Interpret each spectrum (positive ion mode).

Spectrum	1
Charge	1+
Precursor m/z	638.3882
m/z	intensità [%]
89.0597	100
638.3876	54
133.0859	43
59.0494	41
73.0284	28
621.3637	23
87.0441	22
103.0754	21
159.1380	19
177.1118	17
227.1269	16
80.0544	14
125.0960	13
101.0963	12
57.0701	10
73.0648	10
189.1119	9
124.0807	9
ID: Fragments with one fitting formula: 159.1380 C9H19O2+, 133.0859 C6H13O3+, 125.0960 C8H13O+, 103.0754 C5H11O2+, 101.0963 C6H13O+, 89.0597 C4H9O2+, 87.0441 C4H7O2+, 73.0648 C4H9O+, 73.0284 C3H5O2+, 59.0494 C3H7O+, 57.0701 C4H9+. Commonly read as 133.0859 (polyethylene glycol unit), 89.0597 (polyethylene glycol unit), though other structures fit. Ranked ion formulas (unconfirmed): C34H56NO10+ (88% of fragment height). tR 292 s.

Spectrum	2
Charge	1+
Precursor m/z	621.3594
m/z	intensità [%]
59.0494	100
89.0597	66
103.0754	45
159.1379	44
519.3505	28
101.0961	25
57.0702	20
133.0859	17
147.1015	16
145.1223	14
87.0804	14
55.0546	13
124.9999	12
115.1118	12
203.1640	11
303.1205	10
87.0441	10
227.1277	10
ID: Fragments with one fitting formula: 159.1379 C9H19O2+, 147.1015 C7H15O3+, 145.1223 C8H17O2+, 133.0859 C6H13O3+, 115.1118 C7H15O+, 103.0754 C5H11O2+, 101.0961 C6H13O+, 89.0597 C4H9O2+, 87.0804 C5H11O+, 87.0441 C4H7O2+, 59.0494 C3H7O+, 57.0702 C4H9+, 55.0546 C4H7+. Commonly read as 133.0859 (polyethylene glycol unit), 89.0597 (polyethylene glycol unit), though other structures fit. Ranked ion formulas (unconfirmed): C32H54NaO10+ (100% of fragment height). tR 294 s.

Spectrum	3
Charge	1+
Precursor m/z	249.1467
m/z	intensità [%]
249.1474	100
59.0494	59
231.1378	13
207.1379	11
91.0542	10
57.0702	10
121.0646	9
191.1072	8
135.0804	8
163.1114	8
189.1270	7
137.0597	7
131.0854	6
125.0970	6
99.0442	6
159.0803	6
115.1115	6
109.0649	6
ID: Fragments with one fitting formula: 163.1114 C11H15O+, 137.0597 C8H9O2+, 135.0804 C9H11O+, 131.0854 C10H11+, 121.0646 C8H9O+, 115.1115 C7H15O+, 109.0649 C7H9O+, 99.0442 C5H7O2+, 91.0542 C7H7+, 59.0494 C3H7O+, 57.0702 C4H9+. Commonly read as 91.0542 (benzyl or tropylium), though other structures fit. tR 297 s.

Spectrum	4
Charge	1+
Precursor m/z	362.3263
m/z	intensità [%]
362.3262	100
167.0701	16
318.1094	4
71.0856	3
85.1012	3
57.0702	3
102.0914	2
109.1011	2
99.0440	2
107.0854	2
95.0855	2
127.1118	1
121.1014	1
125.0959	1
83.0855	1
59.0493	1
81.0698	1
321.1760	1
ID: The ion is C20H44NO4+. This scan alone may not settle the call. tR 299 s.

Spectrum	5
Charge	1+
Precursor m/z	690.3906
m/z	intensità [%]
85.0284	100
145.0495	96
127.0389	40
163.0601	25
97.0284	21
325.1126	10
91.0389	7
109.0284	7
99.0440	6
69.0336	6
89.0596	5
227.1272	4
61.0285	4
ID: [M+NH4]+ of C30H56O16; a weak lead is CCCCCCCCCCCCOC1OC(CO)C(OC2OC(CO)C(OC3OC(CO)C(O)C(O)C3O)C(O)C2O)C(O)C1O or something close to it. Estimated probability 0.52. tR 302 s.
Chance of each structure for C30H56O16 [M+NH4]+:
0.20 CCCCCCCCCCCCOC1OC(CO)C(OC2OC(CO)C(OC3OC(CO)C(O)C(O)C3O)C(O)C2O)C(O)C1O
0.06 CCCCCCCCCCCCOC1OC(CO)C(O)C(OC2OC(CO)C(O)C(OC3OC(CO)C(O)C(O)C3O)C2O)C1O
0.74 not listed
Peaks:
325.1126 C12H21O10+
227.1272 C12H19O4+
163.0601 C6H11O5+
145.0495 C6H9O4+
127.0389 C6H7O3+
109.0284 C6H5O2+
99.0440 C5H7O2+
97.0284 C5H5O2+
91.0389 C3H7O3+
89.0596 C4H9O2+
85.0284 C4H5O2+
69.0336 C4H5O+
61.0285 C2H5O2+

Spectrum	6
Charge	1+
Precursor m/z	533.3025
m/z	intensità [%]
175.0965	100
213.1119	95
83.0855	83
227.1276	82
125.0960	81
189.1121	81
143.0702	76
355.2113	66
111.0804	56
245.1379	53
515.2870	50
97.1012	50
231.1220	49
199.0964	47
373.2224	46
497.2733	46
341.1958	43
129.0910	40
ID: Fragments with one fitting formula: 143.0702 C7H11O3+, 129.0910 C7H13O2+, 125.0960 C8H13O+, 111.0804 C7H11O+, 97.1012 C7H13+, 83.0855 C6H11+. tR 305 s.

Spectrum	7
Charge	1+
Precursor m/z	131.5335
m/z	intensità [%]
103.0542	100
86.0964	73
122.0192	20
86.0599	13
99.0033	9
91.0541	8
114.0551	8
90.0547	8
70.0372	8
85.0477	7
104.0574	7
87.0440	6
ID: No confident match or formula. tR 308 s.

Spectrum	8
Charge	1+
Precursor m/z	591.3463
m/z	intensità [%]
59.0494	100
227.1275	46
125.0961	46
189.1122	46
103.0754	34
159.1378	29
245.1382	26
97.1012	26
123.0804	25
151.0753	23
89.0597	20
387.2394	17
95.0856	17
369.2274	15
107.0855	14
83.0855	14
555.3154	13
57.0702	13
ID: Ranked ion formulas (unconfirmed): C32H51N2O6S+ (96% of fragment height). If right, neutral C32H47NO6S, [M+NH4]+. Assuming C32H51N2O6S+: main product ions: 369.2274 C20H33O6+, 245.1382 C12H21O5+, 227.1275 C12H19O4+, 189.1122 C9H17O4+, 159.1378 C9H19O2+, 151.0753 C9H11O2+, 125.0961 C8H13O+, 123.0804 C8H11O+, 107.0855 C8H11+, 103.0754 C5H11O2+, 97.1012 C7H13+, 95.0856 C7H11+, 83.0855 C6H11+, 59.0494 C3H7O+, 57.0702 C4H9+. tR 308 s.

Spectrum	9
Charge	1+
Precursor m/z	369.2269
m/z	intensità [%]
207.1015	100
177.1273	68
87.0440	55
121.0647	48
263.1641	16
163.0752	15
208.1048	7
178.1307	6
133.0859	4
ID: [M+H]+ of C20H32O6, probably Cc1cc(CCC(=O)OCCOCCOCCO)cc(C(C)(C)C)c1O. Estimated probability 0.72. tR 311 s.
Chance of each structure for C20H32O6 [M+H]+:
0.72 Cc1cc(CCC(=O)OCCOCCOCCO)cc(C(C)(C)C)c1O
0.28 not listed
Peaks:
263.1641 C16H23O3+ from *CCOC(=O)CCc1cc(C)c(O)c(C(C)(C)C)c1
207.1015 C12H15O3+
177.1273 C12H17O+ from *Cc1cc(C)c(O)c(C(C)(C)C)c1
163.0752 C10H11O2+
133.0859 C6H13O3+ from *CCOCCOCCO
121.0647 C8H9O+
87.0440 C4H7O2+

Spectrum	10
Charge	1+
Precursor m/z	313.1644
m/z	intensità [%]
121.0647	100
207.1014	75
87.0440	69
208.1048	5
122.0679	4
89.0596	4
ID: C16H25O6+; most likely C16H24O6 as [M+H]+. No structure assigned. Estimated probability 0.85. tR 311 s.
Chance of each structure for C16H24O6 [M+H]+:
0.16 COc1ccc(CCC(=O)OCCOCCOCCO)cc1 (in silico)
0.84 not listed
Peaks:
207.1014 C12H15O3+
121.0647 C8H9O+
89.0596 C4H9O2+
87.0440 C4H7O2+

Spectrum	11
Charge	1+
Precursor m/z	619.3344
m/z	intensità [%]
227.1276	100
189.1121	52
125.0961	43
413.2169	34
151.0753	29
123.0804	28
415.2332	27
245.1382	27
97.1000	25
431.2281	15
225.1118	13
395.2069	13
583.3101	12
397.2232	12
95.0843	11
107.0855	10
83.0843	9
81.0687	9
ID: Best ion formula, uncertain: C30H51O13+. tR 315 s.
Peaks:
583.3101 C30H47O11+
431.2281 C21H35O9+
415.2332 C21H35O8+
413.2169 C21H33O8+
395.2069 C21H31O7+
245.1382 C12H21O5+
227.1276 C12H19O4+
225.1118 C12H17O4+
189.1121 C9H17O4+
151.0753 C9H11O2+
125.0961 C8H13O+
123.0804 C8H11O+
107.0855 C8H11+

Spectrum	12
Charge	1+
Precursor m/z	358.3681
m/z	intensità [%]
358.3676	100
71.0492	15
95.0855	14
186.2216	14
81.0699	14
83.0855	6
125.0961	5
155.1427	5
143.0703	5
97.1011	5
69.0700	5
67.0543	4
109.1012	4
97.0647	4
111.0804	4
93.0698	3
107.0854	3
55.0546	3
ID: Best ion formula, uncertain: C22H48NO2+. Estimated probability 0.77. tR 317 s.
Peaks:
358.3676 C22H48NO2+ precursor
186.2216 C12H28N+
155.1427 C10H19O+
125.0961 C8H13O+
111.0804 C7H11O+
109.1012 C8H13+
107.0854 C8H11+
97.1011 C7H13+
97.0647 C6H9O+
95.0855 C7H11+
93.0698 C7H9+
83.0855 C6H11+
81.0699 C6H9+
71.0492 C4H7O+
69.0700 C5H9+
67.0543 C5H7+
55.0546 C4H7+

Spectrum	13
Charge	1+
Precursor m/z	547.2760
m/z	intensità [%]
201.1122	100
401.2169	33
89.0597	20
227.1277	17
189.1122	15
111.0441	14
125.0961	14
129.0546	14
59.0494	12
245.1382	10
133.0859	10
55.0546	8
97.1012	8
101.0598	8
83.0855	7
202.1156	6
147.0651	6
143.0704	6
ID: Best ion formula, uncertain: C26H43O12+. This scan alone may not settle the call. Estimated probability 0.51. tR 320 s.
Peaks:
401.2169 C20H33O8+
245.1382 C12H21O5+
227.1277 C12H19O4+
201.1122 C10H17O4+
189.1122 C9H17O4+
147.0651 C6H11O4+
143.0704 C7H11O3+
133.0859 C6H13O3+
129.0546 C6H9O3+
125.0961 C8H13O+
111.0441 C6H7O2+
101.0598 C5H9O2+
97.1012 C7H13+
89.0597 C4H9O2+
83.0855 C6H11+
59.0494 C3H7O+
55.0546 C4H7+

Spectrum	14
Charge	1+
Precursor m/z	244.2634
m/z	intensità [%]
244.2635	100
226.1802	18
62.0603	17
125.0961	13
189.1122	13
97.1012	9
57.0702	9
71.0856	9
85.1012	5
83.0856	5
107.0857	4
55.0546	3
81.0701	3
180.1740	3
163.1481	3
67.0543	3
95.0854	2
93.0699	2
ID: C15H34NO+; most likely C15H33NO as [M+H]+. No structure assigned. Estimated probability 0.96. tR 321 s.
Chance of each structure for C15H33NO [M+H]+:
0.23 2-(tridecan-2-ylamino)ethanol, CCCCCCCCCCCC(C)NCCO
0.77 not listed
Peaks:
244.2635 C15H34NO+ precursor
97.1012 C7H13+
95.0854 C7H11+
85.1012 C6H13+
83.0856 C6H11+
81.0701 C6H9+
71.0856 C5H11+
67.0543 C5H7+
62.0603 C2H8NO+
57.0702 C4H9+
55.0546 C4H7+

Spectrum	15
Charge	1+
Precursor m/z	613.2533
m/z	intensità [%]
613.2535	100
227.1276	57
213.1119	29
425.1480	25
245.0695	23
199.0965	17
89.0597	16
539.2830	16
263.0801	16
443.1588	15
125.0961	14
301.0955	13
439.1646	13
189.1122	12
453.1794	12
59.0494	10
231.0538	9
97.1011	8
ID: Fragments with one fitting formula: 125.0961 C8H13O+, 97.1011 C7H13+, 89.0597 C4H9O2+, 59.0494 C3H7O+. Commonly read as 89.0597 (polyethylene glycol unit), though other structures fit. tR 325 s.

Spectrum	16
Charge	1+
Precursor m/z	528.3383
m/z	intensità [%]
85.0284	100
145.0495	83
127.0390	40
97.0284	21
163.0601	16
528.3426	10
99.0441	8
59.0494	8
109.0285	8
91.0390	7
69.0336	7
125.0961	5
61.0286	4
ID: [M+NH4]+ of C24H46O11; a weak lead is CCCCCCCCCCCCOC1OC(CO)C(OC2OC(CO)C(O)C(O)C2O)C(O)C1O or something close to it. Estimated probability 0.58. tR 327 s.
Chance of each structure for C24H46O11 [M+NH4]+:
0.06 CCCCCCCCCCCCOC1OC(COC2OC(CO)C(O)C(O)C2O)C(O)C(O)C1O
0.04 CCCCCCCCCCCCOC1OC(CO)C(OC2OC(CO)C(O)C(O)C2O)C(O)C1O
0.90 not listed
Peaks:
528.3426 C24H50NO11+ precursor
163.0601 C6H11O5+
145.0495 C6H9O4+
127.0390 C6H7O3+
125.0961 C8H13O+
109.0285 C6H5O2+
99.0441 C5H7O2+
97.0284 C5H5O2+
91.0390 C3H7O3+
85.0284 C4H5O2+
69.0336 C4H5O+
61.0286 C2H5O2+
59.0494 C3H7O+

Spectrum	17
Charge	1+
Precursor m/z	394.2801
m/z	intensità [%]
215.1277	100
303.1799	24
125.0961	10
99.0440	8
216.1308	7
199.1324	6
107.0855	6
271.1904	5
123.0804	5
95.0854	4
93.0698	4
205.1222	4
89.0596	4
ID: Fragments with one fitting formula: 125.0961 C8H13O+, 107.0855 C8H11+, 99.0440 C5H7O2+. Ranked ion formulas (unconfirmed): C19H40NO7+ (78% of fragment height). tR 332 s.

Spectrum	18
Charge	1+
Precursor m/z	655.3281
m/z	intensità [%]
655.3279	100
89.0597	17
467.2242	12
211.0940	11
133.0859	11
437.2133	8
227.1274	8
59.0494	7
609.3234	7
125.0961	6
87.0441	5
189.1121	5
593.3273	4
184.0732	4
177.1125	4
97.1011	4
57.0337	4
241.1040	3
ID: Best ion formula, uncertain: C31H52NaO13+. tR 334 s.
Peaks:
655.3279 C31H52NaO13+ precursor
609.3234 C30H50NaO11+
467.2242 C22H36NaO9+
437.2133 C21H34NaO8+
241.1040 C10H18NaO5+
227.1274 C12H19O4+
211.0940 C9H16NaO4+
189.1121 C9H17O4+
184.0732 C9H12O4+•
177.1125 C8H17O4+
133.0859 C6H13O3+
125.0961 C8H13O+
97.1011 C7H13+
89.0597 C4H9O2+
87.0441 C4H7O2+
59.0494 C3H7O+
57.0337 C3H5O+

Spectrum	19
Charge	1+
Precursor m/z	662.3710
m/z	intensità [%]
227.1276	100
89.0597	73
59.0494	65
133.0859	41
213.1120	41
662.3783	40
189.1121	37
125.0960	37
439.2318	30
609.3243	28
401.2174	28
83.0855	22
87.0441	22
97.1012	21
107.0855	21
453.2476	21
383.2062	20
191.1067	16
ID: Fragments with one fitting formula: 133.0859 C6H13O3+, 125.0960 C8H13O+, 107.0855 C8H11+, 97.1012 C7H13+, 89.0597 C4H9O2+, 87.0441 C4H7O2+, 83.0855 C6H11+, 59.0494 C3H7O+. Commonly read as 133.0859 (polyethylene glycol unit), 89.0597 (polyethylene glycol unit), though other structures fit. tR 340 s.

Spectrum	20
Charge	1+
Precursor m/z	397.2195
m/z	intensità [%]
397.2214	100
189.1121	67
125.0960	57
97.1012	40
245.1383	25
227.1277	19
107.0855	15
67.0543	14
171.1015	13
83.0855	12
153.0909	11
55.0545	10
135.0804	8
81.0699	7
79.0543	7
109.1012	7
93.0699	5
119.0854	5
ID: Fragments with one fitting formula: 171.1015 C9H15O3+, 153.0909 C9H13O2+, 135.0804 C9H11O+, 125.0960 C8H13O+, 119.0854 C9H11+, 109.1012 C8H13+, 107.0855 C8H11+, 97.1012 C7H13+, 93.0699 C7H9+, 83.0855 C6H11+, 81.0699 C6H9+, 79.0543 C6H7+, 67.0543 C5H7+, 55.0545 C4H7+. Ranked ion formulas (unconfirmed): C19H34NaO7+ (98% of fragment height). tR 348 s.

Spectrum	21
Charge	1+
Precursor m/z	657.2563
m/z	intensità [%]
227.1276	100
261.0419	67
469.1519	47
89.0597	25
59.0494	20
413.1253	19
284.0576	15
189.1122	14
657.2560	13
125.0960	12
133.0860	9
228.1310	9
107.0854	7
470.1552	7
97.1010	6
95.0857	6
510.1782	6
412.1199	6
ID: Fragments with one fitting formula: 133.0860 C6H13O3+, 125.0960 C8H13O+, 107.0854 C8H11+, 97.1010 C7H13+, 95.0857 C7H11+, 89.0597 C4H9O2+, 59.0494 C3H7O+. Commonly read as 89.0597 (polyethylene glycol unit), though other structures fit. tR 348 s.

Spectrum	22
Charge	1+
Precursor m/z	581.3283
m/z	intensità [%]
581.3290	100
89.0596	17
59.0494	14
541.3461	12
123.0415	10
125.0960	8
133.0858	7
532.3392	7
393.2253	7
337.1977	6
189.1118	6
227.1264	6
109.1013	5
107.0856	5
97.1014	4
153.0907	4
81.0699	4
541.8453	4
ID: Fragments with one fitting formula: 133.0858 C6H13O3+, 125.0960 C8H13O+, 109.1013 C8H13+, 107.0856 C8H11+, 97.1014 C7H13+, 89.0596 C4H9O2+, 81.0699 C6H9+, 59.0494 C3H7O+. Commonly read as 133.0858 (polyethylene glycol unit), 89.0596 (polyethylene glycol unit), though other structures fit. tR 356 s.

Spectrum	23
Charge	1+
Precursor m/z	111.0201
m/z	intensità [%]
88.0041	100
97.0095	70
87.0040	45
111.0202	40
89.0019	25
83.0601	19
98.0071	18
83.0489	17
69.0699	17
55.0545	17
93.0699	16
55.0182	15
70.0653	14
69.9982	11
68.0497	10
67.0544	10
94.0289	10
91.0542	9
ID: Fragments with one fitting formula: 55.0182 C3H3O+. tR 358 s.

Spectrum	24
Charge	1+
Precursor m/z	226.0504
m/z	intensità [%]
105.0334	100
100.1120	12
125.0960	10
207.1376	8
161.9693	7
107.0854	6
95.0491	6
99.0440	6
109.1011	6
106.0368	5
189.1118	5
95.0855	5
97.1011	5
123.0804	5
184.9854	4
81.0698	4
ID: Unassigned. tR 359 s.

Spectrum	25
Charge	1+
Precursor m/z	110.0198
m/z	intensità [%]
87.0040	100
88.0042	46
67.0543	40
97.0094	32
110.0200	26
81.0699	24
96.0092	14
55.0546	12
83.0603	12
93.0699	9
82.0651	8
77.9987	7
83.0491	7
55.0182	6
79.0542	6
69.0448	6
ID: Fragments with one fitting formula: 55.0182 C3H3O+. tR 360 s.

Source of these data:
Source given for the study: built environment
Acquired on: Q Exactive
Material: vinyl surface swab
Setting: office building
Extract: 50% ethanol
Surface location: floor_addIfOfficeOrLab
Method: C18 positive ESI Q Exactive Plus
Project: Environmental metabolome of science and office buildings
